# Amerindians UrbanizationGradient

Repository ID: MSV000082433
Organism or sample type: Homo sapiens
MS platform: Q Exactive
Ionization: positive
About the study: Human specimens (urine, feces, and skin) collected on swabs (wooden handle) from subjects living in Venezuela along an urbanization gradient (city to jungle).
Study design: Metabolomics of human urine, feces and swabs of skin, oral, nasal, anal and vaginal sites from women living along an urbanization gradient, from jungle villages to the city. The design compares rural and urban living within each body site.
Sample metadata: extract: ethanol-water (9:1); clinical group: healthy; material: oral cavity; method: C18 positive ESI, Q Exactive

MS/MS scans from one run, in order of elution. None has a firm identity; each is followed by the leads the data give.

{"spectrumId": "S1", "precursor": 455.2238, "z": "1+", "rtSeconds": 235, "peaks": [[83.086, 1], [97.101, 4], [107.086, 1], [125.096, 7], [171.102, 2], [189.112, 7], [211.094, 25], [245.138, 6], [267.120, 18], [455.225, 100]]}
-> Tentative composition C21H36NaO9+.
Peak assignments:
455.225 C21H36NaO9+ precursor
267.120 C12H20NaO5+ loss of C9H16O4
245.138 C12H21O5+
211.094 C9H16NaO4+
189.112 C9H17O4+
171.102 C9H15O3+
107.086 C8H11+
97.101 C7H13+
83.086 C6H11+

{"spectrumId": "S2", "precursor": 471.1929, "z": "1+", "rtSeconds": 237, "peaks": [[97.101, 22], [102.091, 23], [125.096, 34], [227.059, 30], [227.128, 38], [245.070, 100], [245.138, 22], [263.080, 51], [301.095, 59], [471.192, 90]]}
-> Fragments with one fitting formula: 97.101 C7H13+.

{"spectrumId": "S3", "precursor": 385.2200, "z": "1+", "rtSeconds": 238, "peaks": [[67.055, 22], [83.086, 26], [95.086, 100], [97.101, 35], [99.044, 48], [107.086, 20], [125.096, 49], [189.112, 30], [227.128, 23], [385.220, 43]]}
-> Tentative composition C20H33O7+. This ion alone may not settle the call.
Peak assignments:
385.220 C20H33O7+ precursor
227.128 C12H19O4+ loss of C8H14O3
189.112 C9H17O4+ loss of C11H16O3
107.086 C8H11+
99.044 C5H7O2+
97.101 C7H13+
95.086 C7H11+
83.086 C6H11+
67.055 C5H7+

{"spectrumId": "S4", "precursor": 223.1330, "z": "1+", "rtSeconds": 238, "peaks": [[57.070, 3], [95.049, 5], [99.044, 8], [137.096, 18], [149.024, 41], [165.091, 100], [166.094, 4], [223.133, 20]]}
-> C13H19O3+; most likely C13H18O3 as [M+H]+. No structure assigned.
Peak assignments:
223.133 C13H19O3+ precursor
165.091 C10H13O2+ loss of C3H6O
137.096 C9H13O+ loss of C4H6O2
99.044 C5H7O2+ loss of C8H12O
95.049 C6H7O+ loss of C7H12O2
Candidates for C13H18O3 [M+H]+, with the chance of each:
10% 2,5,7,8-tetramethyl-3,4-dihydrochromene-2,6-diol, Cc1c(C)c2c(c(C)c1O)CCC(C)(O)O2
90% other

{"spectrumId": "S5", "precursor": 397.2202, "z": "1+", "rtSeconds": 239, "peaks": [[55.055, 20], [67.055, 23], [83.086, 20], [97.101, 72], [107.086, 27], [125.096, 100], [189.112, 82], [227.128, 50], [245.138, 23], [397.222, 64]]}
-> Tentative composition C19H34NaO7+. This ion alone may not settle the call.
Peak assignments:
397.222 C19H34NaO7+ precursor
245.138 C12H21O5+ loss of C7H13NaO2
227.128 C12H19O4+ loss of C7H15NaO3
189.112 C9H17O4+
107.086 C8H11+
97.101 C7H13+
83.086 C6H11+
67.055 C5H7+
55.055 C4H7+

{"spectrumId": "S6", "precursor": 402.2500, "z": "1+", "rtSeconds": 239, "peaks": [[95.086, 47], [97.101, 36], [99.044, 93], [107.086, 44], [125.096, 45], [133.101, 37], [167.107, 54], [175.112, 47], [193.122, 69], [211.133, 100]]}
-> C20H36NO7+; most likely C20H32O7 as [M+NH4]+. No structure assigned.
Peak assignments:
211.133 C12H19O3+ loss of C8H17NO4
193.122 C12H17O2+
175.112 C12H15O+
167.107 C10H15O2+
107.086 C8H11+
99.044 C5H7O2+
97.101 C7H13+
95.086 C7H11+

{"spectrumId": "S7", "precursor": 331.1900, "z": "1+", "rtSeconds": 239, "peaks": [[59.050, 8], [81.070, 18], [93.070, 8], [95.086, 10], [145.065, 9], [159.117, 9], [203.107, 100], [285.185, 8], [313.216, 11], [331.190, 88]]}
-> Tentatively 15-Hydroxy-7-oxodehydroabietic acid, CC(C)(O)c1ccc2c(c1)C(=O)CC1C(C)(C(=O)O)CCCC21C (C20H26O4, [M+H]+). Class: Prenol lipids.
Peak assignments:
331.190 C20H27O4+ precursor
285.185 C19H25O2+ loss of CH2O2
203.107 C13H15O2+ loss of C7H12O2
159.117 C12H15+ loss of C8H12O4
145.065 C10H9O+ loss of C10H18O3
95.086 C7H11+
93.070 C7H9+
81.070 C6H9+
59.050 C3H7O+
Candidates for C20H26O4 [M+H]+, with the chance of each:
57% 15-Hydroxy-7-oxodehydroabietic acid, CC(C)(O)c1ccc2c(c1)C(=O)CC1C(C)(C(=O)O)CCCC21C
43% other

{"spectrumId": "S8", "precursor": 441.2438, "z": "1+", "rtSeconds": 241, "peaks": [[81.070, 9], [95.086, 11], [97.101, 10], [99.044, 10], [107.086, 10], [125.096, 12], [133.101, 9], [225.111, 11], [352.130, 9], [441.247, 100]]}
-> Tentative composition C21H38NaO8+. This ion alone may not settle the call.
Peak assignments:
441.247 C21H38NaO8+ precursor
225.111 C10H18NaO4+
107.086 C8H11+
99.044 C5H7O2+
97.101 C7H13+
95.086 C7H11+
81.070 C6H9+

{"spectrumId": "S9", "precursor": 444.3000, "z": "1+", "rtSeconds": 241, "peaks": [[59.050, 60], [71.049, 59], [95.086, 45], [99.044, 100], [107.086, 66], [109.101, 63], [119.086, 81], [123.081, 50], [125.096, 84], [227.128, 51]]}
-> Fragments with one fitting formula: 119.086 C9H11+, 109.101 C8H13+, 107.086 C8H11+, 95.086 C7H11+, 71.049 C4H7O+, 59.050 C3H7O+.

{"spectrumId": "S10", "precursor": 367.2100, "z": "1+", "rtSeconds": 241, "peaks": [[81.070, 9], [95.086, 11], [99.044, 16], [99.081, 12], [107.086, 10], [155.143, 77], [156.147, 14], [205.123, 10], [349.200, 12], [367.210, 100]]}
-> Tentative composition C20H31O6+. This scan alone may not settle the call.
Peak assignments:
367.210 C20H31O6+ precursor
349.200 C20H29O5+ loss of H2O
205.123 C13H17O2+ loss of C7H14O4
155.143 C10H19O+
107.086 C8H11+
99.081 C6H11O+
99.044 C5H7O2+
95.086 C7H11+
81.070 C6H9+

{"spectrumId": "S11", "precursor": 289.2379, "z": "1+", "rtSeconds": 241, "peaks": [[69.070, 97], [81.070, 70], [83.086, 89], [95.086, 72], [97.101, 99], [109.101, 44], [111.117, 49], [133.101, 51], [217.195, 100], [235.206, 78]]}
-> C16H33O4+; most likely C16H32O4 as [M+H]+. No structure assigned. Class: Fatty Acyls.
Peak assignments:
235.206 C16H27O+ loss of 3 H2O
217.195 C16H25+ loss of H8O4
111.117 C8H15+ loss of C8H18O4
109.101 C8H13+ loss of C8H20O4
97.101 C7H13+ loss of C9H20O4
95.086 C7H11+ loss of C9H22O4
83.086 C6H11+
81.070 C6H9+
69.070 C5H9+
Candidates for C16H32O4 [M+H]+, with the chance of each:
13% 10,16-dihydroxyhexadecanoic acid, O=C(O)CCCCCCCCC(O)CCCCCCO
5% 9,16-dihydroxy-palmitic acid, O=C(O)CCCCCCCC(O)CCCCCCCO
3% 11,16-dihydroxyhexadecanoic acid, O=C(O)CCCCCCCCCC(O)CCCCCO
79% other

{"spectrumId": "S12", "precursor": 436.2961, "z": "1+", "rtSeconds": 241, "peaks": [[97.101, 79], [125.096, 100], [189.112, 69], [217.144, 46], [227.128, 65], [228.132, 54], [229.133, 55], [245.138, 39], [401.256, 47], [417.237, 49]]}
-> Fragments with one fitting formula: 97.101 C7H13+.

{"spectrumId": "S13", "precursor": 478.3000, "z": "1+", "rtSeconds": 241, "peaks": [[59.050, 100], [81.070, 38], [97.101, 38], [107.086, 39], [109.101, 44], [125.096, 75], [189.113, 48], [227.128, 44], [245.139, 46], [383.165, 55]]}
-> C23H44NO9+; most likely C23H40O9 as [M+NH4]+. No structure assigned.
Peak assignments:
245.139 C12H21O5+
227.128 C12H19O4+
189.113 C9H17O4+
109.101 C8H13+
107.086 C8H11+
97.101 C7H13+
81.070 C6H9+
59.050 C3H7O+

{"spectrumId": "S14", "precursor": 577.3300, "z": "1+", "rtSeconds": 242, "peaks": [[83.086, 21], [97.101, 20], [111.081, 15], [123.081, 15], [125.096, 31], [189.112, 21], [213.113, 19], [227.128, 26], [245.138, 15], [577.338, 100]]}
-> Fragments with one fitting formula: 111.081 C7H11O+, 97.101 C7H13+, 83.086 C6H11+. Candidate ion formulas, none certain: C31H49N2O6S+ 0.32.

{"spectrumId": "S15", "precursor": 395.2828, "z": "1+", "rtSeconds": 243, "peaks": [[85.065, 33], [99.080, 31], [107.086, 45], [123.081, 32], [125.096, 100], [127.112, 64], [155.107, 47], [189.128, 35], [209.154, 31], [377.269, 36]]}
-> Fragments with one fitting formula: 107.086 C8H11+. Candidate ion formulas, none certain: C20H43O5S+ 0.16.
